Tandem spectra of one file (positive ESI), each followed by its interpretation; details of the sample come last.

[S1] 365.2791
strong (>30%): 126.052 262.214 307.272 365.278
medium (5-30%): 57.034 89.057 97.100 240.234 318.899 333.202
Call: Likely Lauramidopropyl betaine, CCCCCCCCCCCC(=O)NCCC[N+](C)(C)CC(=O)[O-] or a close isomer (C19H38N2O3, [M+Na]+). Class: Carboxylic acids and derivatives. RT = 906 s.
Assigned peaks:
  57.034: C3H5O+
  97.100: C7H13+
  126.052: C4H9NNaO2+
  240.234: C15H30NO+
  365.278: precursor
Possible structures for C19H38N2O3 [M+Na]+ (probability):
  Lauramidopropyl betaine, CCCCCCCCCCCC(=O)NCCC[N+](C)(C)CC(=O)[O-], p=0.87
  not listed, p=0.13

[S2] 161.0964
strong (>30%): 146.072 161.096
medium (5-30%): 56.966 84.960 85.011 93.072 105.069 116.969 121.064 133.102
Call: Tentative composition C11H13O+. RT = 907 s.
Assigned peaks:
  105.069: C8H9+ (C3H4O lost)
  121.064: C8H9O+ (C3H4 lost)
  133.102: C10H13+ (CO lost)
  161.096: precursor
Possible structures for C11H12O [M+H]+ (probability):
  2,6-dimethyl-2H-chromene, Cc1ccc2c(c1)C=CC(C)O2, p=0.08
  5,8-dimethyl-2H-chromene, Cc1ccc(C)c2c1C=CCO2, p=0.06
  3-methyl-2,7-dihydrocyclohepta[b]pyran, CC1=CC2=C(C=CCC=C2)OC1, p=0.06
  not listed, p=0.80

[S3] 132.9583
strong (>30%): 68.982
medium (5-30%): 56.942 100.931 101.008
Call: Reads as inorganic or metal-containing ion. RT = 907 s

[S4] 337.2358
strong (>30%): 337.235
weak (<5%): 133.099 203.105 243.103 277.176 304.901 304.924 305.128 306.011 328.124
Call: The ion is C18H34NaO4+. Another ion of the same compound would help confirm this. RT = 908 s

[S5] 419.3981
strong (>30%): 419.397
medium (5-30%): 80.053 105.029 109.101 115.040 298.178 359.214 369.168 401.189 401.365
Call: Tentative composition C25H52N2NaO+. Another ion of the same compound would help confirm this. RT = 908 s

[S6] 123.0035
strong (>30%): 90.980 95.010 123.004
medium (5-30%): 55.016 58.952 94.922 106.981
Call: Reads as inorganic or metal-containing ion. RT = 910 s

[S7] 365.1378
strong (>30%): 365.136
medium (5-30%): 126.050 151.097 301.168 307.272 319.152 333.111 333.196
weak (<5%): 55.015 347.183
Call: Mass differences fit CH4O to 333.111. No formula scored well. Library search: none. RT = 912 s

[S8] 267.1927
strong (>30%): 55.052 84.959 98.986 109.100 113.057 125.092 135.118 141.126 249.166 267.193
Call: Tentative composition C16H27O3+. The call may need more than this one scan. Much of the strong signal is not assigned to this ion. RT = 913 s

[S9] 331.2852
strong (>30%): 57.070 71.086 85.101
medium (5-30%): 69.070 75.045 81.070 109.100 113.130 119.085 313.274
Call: Probably MG 16:0, C19H38O4, as [M+H]+. RT = 913 s.
Assigned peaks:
  57.070: C4H9+
  69.070: C5H9+
  71.086: C5H11+
  75.045: C3H7O2+
  81.070: C6H9+
  85.101: C6H13+
  109.100: C8H13+
  113.130: C8H17+
  119.085: C9H11+
  313.274: C19H37O3+ (H2O lost)

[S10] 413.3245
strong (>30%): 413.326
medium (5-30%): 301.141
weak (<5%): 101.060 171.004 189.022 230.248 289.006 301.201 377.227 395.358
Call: Tentative composition C22H46NaO5+. Another ion of the same compound would help confirm this. RT = 916 s

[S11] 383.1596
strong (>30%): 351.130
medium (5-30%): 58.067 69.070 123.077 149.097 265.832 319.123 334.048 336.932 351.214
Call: Mass differences fit CH4O to 351.130. No formula scored well. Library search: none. RT = 918 s

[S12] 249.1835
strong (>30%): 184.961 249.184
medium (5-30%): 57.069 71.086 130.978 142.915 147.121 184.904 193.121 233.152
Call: The ion is C16H25O2+. A better scan would help confirm this. RT = 919 s

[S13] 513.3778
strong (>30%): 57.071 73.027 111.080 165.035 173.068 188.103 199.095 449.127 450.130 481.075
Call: No formula scored well. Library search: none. RT = 920 s

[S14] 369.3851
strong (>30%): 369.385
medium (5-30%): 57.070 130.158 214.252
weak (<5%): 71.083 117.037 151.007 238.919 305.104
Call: [M+H]+ of C23H48N2O; a weak lead is 1-octyl-3-tetradecylurea, CCCCCCCCCCCCCCNC(=O)NCCCCCCCC or something close to it. RT = 923 s.
Assigned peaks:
  57.070: C4H9+
  130.158: C8H20N+
  214.252: C14H32N+
  369.385: precursor
Possible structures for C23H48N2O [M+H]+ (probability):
  1-octyl-3-tetradecylurea, CCCCCCCCCCCCCCNC(=O)NCCCCCCCC, p=0.49
  not listed, p=0.51

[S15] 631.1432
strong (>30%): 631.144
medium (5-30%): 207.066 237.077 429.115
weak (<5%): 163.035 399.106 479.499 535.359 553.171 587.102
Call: Ion C31H28NaO13+, likely [M+Na]+ of C31H28O13; structure open. Another ion of the same compound would help confirm this. RT = 928 s.
Assigned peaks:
  163.035: C7H8NaO3+
  207.066: C11H11O4+
  237.077: C12H13O5+
  631.144: precursor

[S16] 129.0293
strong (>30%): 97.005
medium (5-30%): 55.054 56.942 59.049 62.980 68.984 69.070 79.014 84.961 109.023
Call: Tentative composition C4H5N2O3+. A better scan would help confirm this. RT = 931 s.
Assigned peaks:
  97.005: C3HN2O2+ (CH4O lost)

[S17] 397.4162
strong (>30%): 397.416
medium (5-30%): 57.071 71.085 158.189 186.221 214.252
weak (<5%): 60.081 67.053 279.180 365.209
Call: Tentative composition C25H53N2O+. A better scan would help confirm this. RT = 931 s.
Assigned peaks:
  57.071: C4H9+
  60.081: C3H10N+
  67.053: C5H7+
  71.085: C5H11+
  158.189: C10H24N+
  186.221: C12H28N+
  214.252: C14H32N+
  397.416: precursor
Possible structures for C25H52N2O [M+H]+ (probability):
  1,3-didodecylurea, CCCCCCCCCCCCNC(=O)NCCCCCCCCCCCC, p=0.16
  tetracosylurea, CCCCCCCCCCCCCCCCCCCCCCCCNC(N)=O, p=0.07
  22-methyltricosylurea, CC(C)CCCCCCCCCCCCCCCCCCCCCNC(N)=O, p=0.06
  1-decyl-3-tetradecylurea, CCCCCCCCCCCCCCNC(=O)NCCCCCCCCCC, p=0.04
  not listed, p=0.67

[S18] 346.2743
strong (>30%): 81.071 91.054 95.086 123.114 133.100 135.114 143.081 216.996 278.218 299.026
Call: Tentative composition C22H36NO2+. Much of the strong signal is not assigned to this ion. RT = 932 s

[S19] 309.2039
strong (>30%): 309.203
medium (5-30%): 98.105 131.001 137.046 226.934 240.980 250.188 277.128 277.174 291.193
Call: Tentative composition C18H29O4+. Another ion of the same compound would help confirm this. RT = 932 s

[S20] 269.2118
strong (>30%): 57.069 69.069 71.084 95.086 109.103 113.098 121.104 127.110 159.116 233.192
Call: Tentative composition C16H29O3+. RT = 933 s.
Assigned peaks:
  57.069: C4H9+
  69.069: C5H9+
  71.084: C5H11+
  95.086: C7H11+
  113.098: C7H13O+
  127.110: C8H15O+
  233.192: C16H25O+ (2 H2O lost)

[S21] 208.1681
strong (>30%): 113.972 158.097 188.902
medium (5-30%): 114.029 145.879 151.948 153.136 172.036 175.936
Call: Tentative composition C11H23NNaO+. Another ion of the same compound would help confirm this. Much of the strong signal is not assigned to this ion. RT = 934 s

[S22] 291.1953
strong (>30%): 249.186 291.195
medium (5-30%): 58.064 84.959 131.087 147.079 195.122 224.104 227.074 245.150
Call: Tentative composition C18H27O3+. RT = 935 s

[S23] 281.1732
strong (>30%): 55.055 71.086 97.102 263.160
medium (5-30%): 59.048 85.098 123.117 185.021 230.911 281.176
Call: Tentative composition C16H25O4+. RT = 935 s.
Assigned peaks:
  55.055: C4H7+
  59.048: C3H7O+
  71.086: C5H11+
  97.102: C7H13+
  123.117: C9H15+
  281.176: precursor

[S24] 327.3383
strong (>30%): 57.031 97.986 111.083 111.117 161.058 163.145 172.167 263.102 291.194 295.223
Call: No formula scored well. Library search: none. RT = 936 s

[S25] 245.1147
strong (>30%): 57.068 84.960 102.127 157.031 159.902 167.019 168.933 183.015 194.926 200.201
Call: No formula scored well. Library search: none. RT = 937 s

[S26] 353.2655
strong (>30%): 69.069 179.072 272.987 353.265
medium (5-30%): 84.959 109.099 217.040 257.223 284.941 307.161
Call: Tentative composition C19H38NaO4+. Another ion of the same compound would help confirm this. Much of the strong signal is not assigned to this ion. RT = 937 s

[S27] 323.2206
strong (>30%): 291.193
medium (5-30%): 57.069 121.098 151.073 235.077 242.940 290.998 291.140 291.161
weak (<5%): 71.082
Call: Mass differences fit CH4O to 291.193. No formula scored well. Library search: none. RT = 937 s

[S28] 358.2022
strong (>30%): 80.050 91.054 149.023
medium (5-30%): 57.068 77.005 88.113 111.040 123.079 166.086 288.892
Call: Tentative composition C21H28NO4+. A better scan would help confirm this. RT = 940 s.
Assigned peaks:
  57.068: C4H9+
  80.050: C5H6N+
  88.113: C5H14N+
  91.054: C7H7+
  123.079: C8H11O+
  149.023: C8H5O3+
  166.086: C9H12NO2+

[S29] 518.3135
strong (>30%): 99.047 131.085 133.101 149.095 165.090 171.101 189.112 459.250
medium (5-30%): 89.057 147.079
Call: Tentative composition C29H44NO7+. A better scan would help confirm this. RT = 941 s.
Assigned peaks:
  131.085: C10H11+
  133.101: C10H13+
  147.079: C10H11O+
  149.095: C10H13O+
  165.090: C10H13O2+
  171.101: C9H15O3+
  189.112: C9H17O4+

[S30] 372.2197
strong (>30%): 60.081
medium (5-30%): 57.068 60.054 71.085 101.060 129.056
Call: No formula scored well. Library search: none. RT = 943 s

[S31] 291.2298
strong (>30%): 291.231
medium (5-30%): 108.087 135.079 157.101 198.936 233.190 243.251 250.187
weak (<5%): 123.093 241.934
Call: Tentative composition C17H32NaO2+. Another ion of the same compound would help confirm this. RT = 945 s

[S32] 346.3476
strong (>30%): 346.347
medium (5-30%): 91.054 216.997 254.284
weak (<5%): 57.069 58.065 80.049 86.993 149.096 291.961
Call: [M]+ of C24H44N; a weak lead is benzyl-dimethyl-pentadecylazanium, CCCCCCCCCCCCCCC[N+](C)(C)Cc1ccccc1 or something close to it. RT = 947 s.
Assigned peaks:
  57.069: C4H9+
  58.065: C3H8N+
  80.049: C5H6N+
  91.054: C7H7+
  254.284: C17H36N+ (C7H8 lost)
  346.347: precursor
Possible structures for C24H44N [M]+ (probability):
  benzyl-dimethyl-pentadecylazanium, CCCCCCCCCCCCCCC[N+](C)(C)Cc1ccccc1, p=0.66
  benzyl-methyl-dioctylazanium, CCCCCCCC[N+](C)(CCCCCCCC)Cc1ccccc1, p=0.05
  not listed, p=0.29

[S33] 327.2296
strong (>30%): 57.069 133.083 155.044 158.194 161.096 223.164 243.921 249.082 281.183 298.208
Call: The ion is C20H32NaO2+. Another ion of the same compound would help confirm this. RT = 948 s

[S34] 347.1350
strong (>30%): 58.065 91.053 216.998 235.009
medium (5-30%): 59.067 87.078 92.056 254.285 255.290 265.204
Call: Candidate ion formulas, none certain: C16H19N4O5+ (score 0.12, explains 56%). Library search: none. RT = 949 s

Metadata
Sample origin: Mus musculus
MS platform: 6545 Q-TOF LC/MS
Treatment: LPS ARDS plus IL4 engineered EVs
Extract: chloroform-methanol-water (1:3:1)
Latitude and longitude as deposited: 40.00 N, 83.02 W
Material: bronchoalveolar lavage fluid
Health: ARDS model
Study: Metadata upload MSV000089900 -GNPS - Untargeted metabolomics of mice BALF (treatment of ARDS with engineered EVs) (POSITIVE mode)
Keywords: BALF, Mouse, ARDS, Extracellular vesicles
